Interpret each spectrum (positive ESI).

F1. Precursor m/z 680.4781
strong (>30%): 439.2012 [C26H32O4P+] 495.2642 [C30H40O4P+ loss of C12H27N] 496.2676 663.4536 [C42H64O4P+ loss of NH3] 664.4567 [C42H65O4P+•]
medium (5-30%): 383.1391 [C22H24O4P+] 551.3254 [C34H48O4P+ loss of C8H19N] 552.3295 607.3895 [C38H56O4P+ loss of C4H11N] 665.4586
What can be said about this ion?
Likely Tris(2,4-di-tert-butylphenyl)phosphate, CC(C)(C)c1ccc(OP(=O)(Oc2ccc(C(C)(C)C)cc2C(C)(C)C)Oc2ccc(C(C)(C)C)cc2C(C)(C)C)c(C(C)(C)C)c1 (C42H63O4P, [M+NH4]+). Likely class: Organic phosphoric acids and derivatives. Retention 11.2 min.
Possible structures for C42H63O4P [M+NH4]+ (probability): Tris(2,4-di-tert-butylphenyl)phosphate, CC(C)(C)c1ccc(OP(=O)(Oc2ccc(C(C)(C)C)cc2C(C)(C)C)Oc2ccc(C(C)(C)C)cc2C(C)(C)C)c(C(C)(C)C)c1 0.83; other 0.17

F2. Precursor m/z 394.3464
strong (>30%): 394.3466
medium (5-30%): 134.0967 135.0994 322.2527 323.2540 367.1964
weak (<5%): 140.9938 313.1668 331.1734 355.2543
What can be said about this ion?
Ion formula C28H44N+; adduct and structure open. This scan alone may not settle the call. Retention 11.0 min.

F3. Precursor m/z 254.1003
strong (>30%): 172.0973 [C8H14NO3+ loss of C2H3NaO2] 254.0987 [C10H17NNaO5+ (precursor)]
medium (5-30%): 158.0799 173.1002 186.1121 [C9H16NO3+ loss of CHNaO2] 194.0773
weak (<5%): 101.0612 187.1156 252.1279
Which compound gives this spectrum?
Likely formula C10H17NO5 ([M+Na]+, ion C10H17NNaO5+). This scan alone may not settle the call. Retention 11.1 min.
Possible structures for C10H17NO5 [M+Na]+ (probability): 2-[acetyl(2-acetyloxyethyl)amino]ethyl acetate, CC(=O)OCCN(CCOC(C)=O)C(C)=O 0.33; other 0.67

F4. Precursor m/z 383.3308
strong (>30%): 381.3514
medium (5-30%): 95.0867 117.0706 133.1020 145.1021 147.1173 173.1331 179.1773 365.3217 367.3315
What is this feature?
Ion formula C27H43O+; adduct and structure open. Retention 9.8 min.

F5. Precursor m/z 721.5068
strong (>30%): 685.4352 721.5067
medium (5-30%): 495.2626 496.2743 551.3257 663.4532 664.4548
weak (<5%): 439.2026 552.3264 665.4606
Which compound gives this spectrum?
Ion formula probably C44H70N2O4P+. This ion alone may not settle the call. Much of the strong signal is not assigned to this ion. Retention 11.2 min.

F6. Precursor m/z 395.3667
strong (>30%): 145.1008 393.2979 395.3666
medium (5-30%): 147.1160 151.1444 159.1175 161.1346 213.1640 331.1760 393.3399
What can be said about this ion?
Ion formula probably C29H47+. This scan alone may not settle the call. Retention 10.2 min.

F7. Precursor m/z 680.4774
strong (>30%): 439.2034 [C26H32O4P+] 495.2656 [C30H40O4P+ loss of C12H27N] 496.2669 663.4528 [C42H64O4P+ loss of NH3] 664.4547
medium (5-30%): 440.2089 [C26H33O4P+•] 551.3286 [C34H48O4P+ loss of C8H19N] 552.3278 607.3845 665.4496
Which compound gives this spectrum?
Likely Tris(2,4-di-tert-butylphenyl)phosphate, CC(C)(C)c1ccc(OP(=O)(Oc2ccc(C(C)(C)C)cc2C(C)(C)C)Oc2ccc(C(C)(C)C)cc2C(C)(C)C)c(C(C)(C)C)c1 (C42H63O4P, [M+NH4]+). Retention 11.2 min.
Possible structures for C42H63O4P [M+NH4]+ (probability): Tris(2,4-di-tert-butylphenyl)phosphate, CC(C)(C)c1ccc(OP(=O)(Oc2ccc(C(C)(C)C)cc2C(C)(C)C)Oc2ccc(C(C)(C)C)cc2C(C)(C)C)c(C(C)(C)C)c1 0.83; other 0.17

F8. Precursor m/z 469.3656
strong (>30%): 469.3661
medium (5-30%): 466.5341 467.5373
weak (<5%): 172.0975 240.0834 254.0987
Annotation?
Ion formula C29H50NaO3+; adduct and structure open. This ion alone may not settle the call. Retention 10.5 min.

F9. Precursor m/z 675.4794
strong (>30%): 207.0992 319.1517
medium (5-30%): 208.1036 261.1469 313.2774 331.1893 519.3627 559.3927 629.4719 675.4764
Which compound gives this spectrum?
Not annotated. Retention 10.0 min.

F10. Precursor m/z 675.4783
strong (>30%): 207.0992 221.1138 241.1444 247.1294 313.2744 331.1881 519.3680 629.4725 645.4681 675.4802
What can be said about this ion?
Mass differences fit CH2O to 645.4681, CH2O2 to 629.4725. Retention 10.3 min.

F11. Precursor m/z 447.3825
strong (>30%): 393.3514 [C29H45+ loss of 3 H2O] 411.3629 [C29H47O+ loss of 2 H2O] 412.3667
medium (5-30%): 133.1006 [C10H13+] 157.0993 159.1164 [C12H15+] 394.3599 [C29H46+•] 427.3532 429.3743 [C29H49O2+ loss of H2O] 445.3700
What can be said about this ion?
Likely formula C29H50O3 ([M+H]+, ion C29H51O3+). Retention 10.5 min.

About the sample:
Organism or sample type: Cyanobacteria
Acquired on: maXis
Study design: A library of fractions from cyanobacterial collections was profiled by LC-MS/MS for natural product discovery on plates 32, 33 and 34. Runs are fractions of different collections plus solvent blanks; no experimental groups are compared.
Study: Cyanobacteria Plate 32 33 34
Tags: cyanobacterial extracts
